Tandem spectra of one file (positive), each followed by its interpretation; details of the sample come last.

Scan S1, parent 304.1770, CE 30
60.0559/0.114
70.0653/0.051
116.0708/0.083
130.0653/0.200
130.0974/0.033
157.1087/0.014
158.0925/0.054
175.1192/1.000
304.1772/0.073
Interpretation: [M+H]+ of C15H21N5O2; best candidate, uncertain: NC(N)=NCCCC(NCc1c[nH]c2ccccc12)C(=O)O. Likely class: Carboxylic acids and derivatives. Estimated probability 0.57. RT = 8.0 min.
Peaks:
  m/z 70.0653 C4H8N+
  m/z 116.0708 C5H10NO2+
  m/z 130.0653 C9H8N+
  m/z 158.0925 C6H12N3O2+
  m/z 175.1192 C6H15N4O2+
  m/z 304.1772 C15H22N5O2+ (precursor)
Possible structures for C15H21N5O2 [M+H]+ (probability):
  NC(N)=NCCCC(NCc1c[nH]c2ccccc12)C(=O)O 0.57
  other 0.43

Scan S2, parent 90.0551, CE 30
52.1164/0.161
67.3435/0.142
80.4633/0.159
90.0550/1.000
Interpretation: Ion formula probably C3H8NO2+. A better scan would help confirm this. RT = 8.0 min

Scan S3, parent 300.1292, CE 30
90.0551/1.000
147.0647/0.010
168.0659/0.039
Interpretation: Ion formula probably C10H22NO9+. Estimated probability 0.60. RT = 8.0 min.
Peaks:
  m/z 90.0551 C3H8NO2+

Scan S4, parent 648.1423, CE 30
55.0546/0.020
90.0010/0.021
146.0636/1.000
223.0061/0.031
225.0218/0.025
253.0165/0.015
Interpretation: Formula candidates: C20H35NNaO19S+, score 0.87. Top candidate: [M+Na]+ of C20H35NO19S. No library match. RT = 8.0 min

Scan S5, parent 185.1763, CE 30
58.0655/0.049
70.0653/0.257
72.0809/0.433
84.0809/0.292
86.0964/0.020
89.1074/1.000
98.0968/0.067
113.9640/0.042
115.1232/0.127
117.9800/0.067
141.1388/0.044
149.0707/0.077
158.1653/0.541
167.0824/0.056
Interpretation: C9H21N4+; most likely C9H20N4 as [M+H]+. No structure assigned. Likely class: Organonitrogen compounds. Estimated probability 0.89. RT = 8.0 min.
Peaks:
  m/z 58.0655 C3H8N+
  m/z 70.0653 C4H8N+
  m/z 72.0809 C4H10N+
  m/z 84.0809 C5H10N+
  m/z 89.1074 C4H13N2+ loss of C5H8N2
  m/z 98.0968 C6H12N+ loss of C3H9N3
  m/z 115.1232 C6H15N2+ loss of C3H6N2
  m/z 141.1388 C8H17N2+ loss of CH4N2
  m/z 158.1653 C8H20N3+ loss of HCN

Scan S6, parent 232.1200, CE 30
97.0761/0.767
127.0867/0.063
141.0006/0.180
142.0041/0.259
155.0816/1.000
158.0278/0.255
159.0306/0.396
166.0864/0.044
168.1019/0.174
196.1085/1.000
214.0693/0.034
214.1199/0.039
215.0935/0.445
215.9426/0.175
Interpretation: Neutral losses: NH3 to 215.0935. Low-mass fragments fit 155.0816 C7H11N2O2+, 127.0867 C6H11N2O+, 97.0761 C5H9N2+. No formula scored well. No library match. RT = 8.0 min

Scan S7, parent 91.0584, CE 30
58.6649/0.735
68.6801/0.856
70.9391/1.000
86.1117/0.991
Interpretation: Ion formula probably C3H8NO2+. What was isolated is the M+1 isotope of that ion. RT = 8.0 min

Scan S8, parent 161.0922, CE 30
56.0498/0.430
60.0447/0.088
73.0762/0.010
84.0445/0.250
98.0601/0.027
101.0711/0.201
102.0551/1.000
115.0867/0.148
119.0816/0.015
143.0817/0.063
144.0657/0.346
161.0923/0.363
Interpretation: [M+H]+ of C6H12N2O3; best candidate, uncertain: 4-Acetamido-2-aminobutanoic acid, CC(=O)NCCC(N)C(=O)O. Likely class: Carboxylic acids and derivatives. Estimated probability 0.63. RT = 8.0 min.
Peaks:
  m/z 56.0498 C3H6N+
  m/z 60.0447 C2H6NO+
  m/z 84.0445 C4H6NO+ loss of C2H7NO2
  m/z 101.0711 C4H9N2O+ loss of C2H4O2
  m/z 102.0551 C4H8NO2+ loss of C2H5NO
  m/z 115.0867 C5H11N2O+ loss of CH2O2
  m/z 143.0817 C6H11N2O2+ loss of H2O
  m/z 144.0657 C6H10NO3+ loss of NH3
  m/z 161.0923 C6H13N2O3+ (precursor)
Possible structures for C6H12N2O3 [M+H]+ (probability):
  4-Acetamido-2-aminobutanoic acid, CC(=O)NCCC(N)C(=O)O 0.63
  2-acetamido-4-aminobutanoic acid, CC(=O)NC(CCN)C(=O)O 0.08
  other 0.29

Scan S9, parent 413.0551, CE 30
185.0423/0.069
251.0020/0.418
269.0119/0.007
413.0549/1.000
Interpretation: [M+Na]+ of C12H22O10S2; best candidate, uncertain: OCC1OC(SSC2OC(CO)C(O)C(O)C2O)C(O)C(O)C1O. Estimated probability 0.51. RT = 8.0 min.
Peaks:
  m/z 251.0020 C6H12NaO5S2+
  m/z 413.0549 C12H22NaO10S2+ (precursor)
Possible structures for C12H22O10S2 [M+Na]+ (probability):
  OCC1OC(SSC2OC(CO)C(O)C(O)C2O)C(O)C(O)C1O 0.51
  OCC(O)C1OC(SSC2OC(C(O)CO)C(O)C2O)C(O)C1O 0.09
  other 0.40

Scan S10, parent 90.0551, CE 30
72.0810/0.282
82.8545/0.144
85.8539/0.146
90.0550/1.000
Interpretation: Ion formula C3H8NO2+; adduct and structure open. A better scan would help confirm this. RT = 8.0 min

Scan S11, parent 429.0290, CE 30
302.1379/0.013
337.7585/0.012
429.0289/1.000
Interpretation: Ion formula C12H22KO10S2+; adduct and structure open. Another ion of the same compound would help confirm this. RT = 8.0 min

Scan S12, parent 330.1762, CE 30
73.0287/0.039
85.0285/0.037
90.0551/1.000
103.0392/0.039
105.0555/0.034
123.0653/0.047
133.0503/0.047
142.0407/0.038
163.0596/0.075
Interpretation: Formula candidates: C12H28NO9+, score 0.86. Assuming C12H28NO9+: assigned ions: 163.0596 C6H11O5+, 133.0503 C5H9O4+, 123.0653 C4H11O4+. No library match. RT = 8.1 min

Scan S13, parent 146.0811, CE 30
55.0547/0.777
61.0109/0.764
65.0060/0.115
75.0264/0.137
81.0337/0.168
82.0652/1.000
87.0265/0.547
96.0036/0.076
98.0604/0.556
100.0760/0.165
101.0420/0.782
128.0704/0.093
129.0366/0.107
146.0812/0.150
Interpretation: Tentatively N-Isobutyrylglycine, CC(C)C(=O)NCC(=O)O or a related isomer (C6H11NO3, [M+H]+). Estimated probability 0.66. The spectrum may be mixed. RT = 8.1 min.
Peaks:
  m/z 55.0547 C4H7+ loss of C2H5NO3
  m/z 81.0337 C5H5O+ loss of CH7NO2
  m/z 82.0652 C5H8N+ loss of CH2O2 + H2O
  m/z 98.0604 C5H8NO+ loss of CH4O2
  m/z 100.0760 C5H10NO+ loss of CH2O2
  m/z 128.0704 C6H10NO2+ loss of H2O
  m/z 146.0812 C6H12NO3+ (precursor)
Possible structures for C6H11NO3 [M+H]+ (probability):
  N-Isobutyrylglycine, CC(C)C(=O)NCC(=O)O 0.21
  O=C(O)C1CCC(O)CN1 0.04
  other 0.75

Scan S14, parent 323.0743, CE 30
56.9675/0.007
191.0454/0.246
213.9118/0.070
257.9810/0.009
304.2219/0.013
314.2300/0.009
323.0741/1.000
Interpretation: Ion formula C10H20KO9+; adduct and structure open. Another ion of the same compound would help confirm this. RT = 8.1 min

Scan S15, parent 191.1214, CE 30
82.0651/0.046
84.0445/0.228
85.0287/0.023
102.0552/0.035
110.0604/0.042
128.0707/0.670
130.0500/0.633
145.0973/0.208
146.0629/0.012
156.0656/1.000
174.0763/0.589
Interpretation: Ion formula probably C8H19N2OS+. A better scan would help confirm this. Much of the strong signal is not assigned to this ion. The spectrum may be mixed. RT = 8.1 min

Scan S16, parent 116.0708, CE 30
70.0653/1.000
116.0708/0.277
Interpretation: Proline, O=C(O)C1CCCN1; C5H9NO2, [M+H]+. No standard was run. Likely class: Carboxylic acids and derivatives. A better scan would help confirm this. Estimated probability 0.90. RT = 8.1 min.
Peaks:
  m/z 70.0653 C4H8N+ pyrrolinium (proline/pyrrolidine immonium)
  m/z 116.0708 C5H10NO2+ (precursor)
Possible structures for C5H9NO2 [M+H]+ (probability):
  Proline, O=C(O)C1CCCN1 0.90
  other 0.10

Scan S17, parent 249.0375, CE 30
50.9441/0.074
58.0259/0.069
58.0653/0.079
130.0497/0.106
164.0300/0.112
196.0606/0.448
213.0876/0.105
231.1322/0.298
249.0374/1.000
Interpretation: Low-mass fragments fit 130.0497 C5H8NO3+, 58.0653 C3H8N+. No formula scored well. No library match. RT = 8.1 min

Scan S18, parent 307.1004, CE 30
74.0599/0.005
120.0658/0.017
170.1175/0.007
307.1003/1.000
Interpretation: Ion formula C10H20NaO9+; adduct and structure open. Another ion of the same compound would help confirm this. RT = 8.1 min

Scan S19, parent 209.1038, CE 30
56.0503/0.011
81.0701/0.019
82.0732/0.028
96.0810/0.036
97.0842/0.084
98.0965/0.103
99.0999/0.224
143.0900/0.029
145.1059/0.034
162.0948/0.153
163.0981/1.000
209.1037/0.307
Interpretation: Ion formula C8H18NO3S+; adduct and structure open. What was isolated is the M+1 isotope of that ion. RT = 8.1 min

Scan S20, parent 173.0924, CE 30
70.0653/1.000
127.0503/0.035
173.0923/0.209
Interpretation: Tentatively H-pro-gly-oh, O=C(O)CNC(=O)C1CCCN1 or a related isomer (C7H12N2O3, [M+H]+). Likely class: Carboxylic acids and derivatives. Estimated probability 0.61. RT = 8.2 min.
Peaks:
  m/z 70.0653 C4H8N+
  m/z 173.0923 C7H13N2O3+ (precursor)
Possible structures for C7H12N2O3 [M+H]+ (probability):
  H-pro-gly-oh, O=C(O)CNC(=O)C1CCCN1 0.61
  other 0.39

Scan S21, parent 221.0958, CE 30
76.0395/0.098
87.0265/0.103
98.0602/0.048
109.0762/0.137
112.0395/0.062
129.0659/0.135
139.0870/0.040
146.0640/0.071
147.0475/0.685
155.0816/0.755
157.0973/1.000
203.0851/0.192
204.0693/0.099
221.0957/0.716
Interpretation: C8H17N2O3S+; most likely C8H16N2O3S as [M+H]+. No structure assigned. Estimated probability 0.87. RT = 8.2 min.
Peaks:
  m/z 76.0395 C2H6NO2+
  m/z 87.0265 C4H7S+
  m/z 98.0602 C5H8NO+
  m/z 109.0762 C6H9N2+
  m/z 112.0395 C5H6NO2+
  m/z 129.0659 C5H9N2O2+ loss of C3H8OS
  m/z 139.0870 C7H11N2O+ loss of CH6O2S
  m/z 146.0640 C6H12NOS+ loss of C2H5NO2
  m/z 147.0475 C6H11O2S+ loss of C2H6N2O
  m/z 155.0816 C7H11N2O2+ loss of CH6OS
  m/z 157.0973 C7H13N2O2+ loss of CH4OS
  m/z 203.0851 C8H15N2O2S+ loss of H2O
  m/z 204.0693 C8H14NO3S+ loss of NH3
  m/z 221.0957 C8H17N2O3S+ (precursor)

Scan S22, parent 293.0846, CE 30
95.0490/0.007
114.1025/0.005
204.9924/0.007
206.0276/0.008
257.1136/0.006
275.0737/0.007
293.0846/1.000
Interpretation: Ion formula probably C9H18NaO9+. A better scan would help confirm this. RT = 8.2 min

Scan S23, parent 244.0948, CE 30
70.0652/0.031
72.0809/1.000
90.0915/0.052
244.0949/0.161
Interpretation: [M+H]+ of C7H18NO6P; best candidate, uncertain: CN(C)CCOP(=O)(O)OCC(O)CO. Likely class: Organic phosphoric acids and derivatives. Estimated probability 0.53. RT = 8.2 min.
Peaks:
  m/z 72.0809 C4H10N+
  m/z 90.0915 C4H12NO+
  m/z 244.0949 C7H19NO6P+ (precursor)
Possible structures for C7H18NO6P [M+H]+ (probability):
  CN(C)CCOP(=O)(O)OCC(O)CO 0.53
  other 0.47

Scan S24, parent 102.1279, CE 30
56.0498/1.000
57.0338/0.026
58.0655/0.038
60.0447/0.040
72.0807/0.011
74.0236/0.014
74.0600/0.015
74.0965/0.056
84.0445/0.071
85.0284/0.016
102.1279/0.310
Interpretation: Ion formula C6H16N+; adduct and structure open. The spectrum may be mixed. RT = 8.2 min

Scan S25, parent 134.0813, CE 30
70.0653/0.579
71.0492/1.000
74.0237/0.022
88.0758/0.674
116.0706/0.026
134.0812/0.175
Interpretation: [M+H]+ of C5H11NO3, probably NC(CCCO)C(=O)O. Likely class: Carboxylic acids and derivatives. Estimated probability 0.74. RT = 8.2 min.
Peaks:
  m/z 70.0653 C4H8N+ loss of CH2O2 + H2O
  m/z 71.0492 C4H7O+ loss of CH5NO2
  m/z 88.0758 C4H10NO+ loss of CH2O2
  m/z 134.0812 C5H12NO3+ (precursor)
Possible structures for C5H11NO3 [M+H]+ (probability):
  NC(CCCO)C(=O)O 0.74
  other 0.26

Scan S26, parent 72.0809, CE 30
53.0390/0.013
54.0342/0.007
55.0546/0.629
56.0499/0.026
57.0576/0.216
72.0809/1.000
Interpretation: Ion formula C4H10N+; adduct and structure open. Possibly formed in the source. Estimated probability 1.00. RT = 8.2 min.
Peaks:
  m/z 55.0546 C4H7+ loss of NH3
  m/z 56.0499 C3H6N+ loss of CH4
  m/z 72.0809 C4H10N+ (precursor)

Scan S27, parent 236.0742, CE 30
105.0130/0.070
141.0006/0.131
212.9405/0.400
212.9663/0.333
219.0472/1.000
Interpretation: [M+NH4]+ of C12H10O2S, probably Diphenylsulfone, O=S(=O)(c1ccccc1)c1ccccc1. Likely class: Benzene and substituted derivatives. A better scan would help confirm this. Estimated probability 0.89. RT = 8.2 min.
Peaks:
  m/z 141.0006 C6H5O2S+ loss of C6H9N
  m/z 219.0472 C12H11O2S+ loss of NH3
Possible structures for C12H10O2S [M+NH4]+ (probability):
  Diphenylsulfone, O=S(=O)(c1ccccc1)c1ccccc1 0.89
  other 0.11

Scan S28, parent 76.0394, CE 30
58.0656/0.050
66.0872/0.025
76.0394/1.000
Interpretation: Ion formula probably C2H6NO2+. A better scan would help confirm this. RT = 8.3 min

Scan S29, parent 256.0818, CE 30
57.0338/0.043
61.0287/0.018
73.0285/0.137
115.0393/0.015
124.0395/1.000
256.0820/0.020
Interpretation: [M]+ of C11H14NO6, probably ribosylnicotinic acid, O=C([O-])c1ccc[n+](C2OC(CO)C(O)C2O)c1. Likely class: Organooxygen compounds. Estimated probability 0.82. RT = 8.3 min.
Peaks:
  m/z 57.0338 C3H5O+
  m/z 73.0285 C3H5O2+
  m/z 124.0395 C6H6NO2+
  m/z 256.0820 C11H14NO6+ (precursor)
Possible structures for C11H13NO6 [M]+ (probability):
  ribosylnicotinic acid, O=C([O-])c1ccc[n+](C2OC(CO)C(O)C2O)c1 0.82
  other 0.18

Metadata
Sample origin: Arabidopsis thaliana
MS platform: Thermo Q Exactive HF hybrid Orbitrap
Material: plant tissue
Method: HILIC amide, positive mode
Title: Arabidopsis Nit1 knockout metabolomics
